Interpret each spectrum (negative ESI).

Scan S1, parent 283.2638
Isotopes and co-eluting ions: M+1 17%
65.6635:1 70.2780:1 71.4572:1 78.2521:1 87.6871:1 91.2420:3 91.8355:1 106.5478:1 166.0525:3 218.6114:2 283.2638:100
Ion formula C18H35O2-; adduct and structure open. This scan alone may not settle the call. Eluted at 25.6 min. CE 35.

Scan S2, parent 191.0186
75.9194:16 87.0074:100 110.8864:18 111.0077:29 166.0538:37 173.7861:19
Ion formula C6H7O7-; adduct and structure open. This scan alone may not settle the call. Eluted at 25.4 min. CE 35.

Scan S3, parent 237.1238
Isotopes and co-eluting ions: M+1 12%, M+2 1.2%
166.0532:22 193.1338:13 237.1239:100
Ion formula probably C12H17N2O3-. This scan alone may not settle the call. Eluted at 25.4 min. CE 35.

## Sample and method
Sample origin: Mus musculus
Instrument: Thermo Q Exactive Orbitrap
Study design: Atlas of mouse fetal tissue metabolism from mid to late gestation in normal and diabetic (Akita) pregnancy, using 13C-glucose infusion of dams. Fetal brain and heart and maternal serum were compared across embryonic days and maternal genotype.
Run details: treatment: 13C-glucose infusion of dam for 3 hours; health: diabetic pregnancy (hyperglycemic); genotype: Akita diabetic dam; material: fetal brain; time: embryonic day 18
Data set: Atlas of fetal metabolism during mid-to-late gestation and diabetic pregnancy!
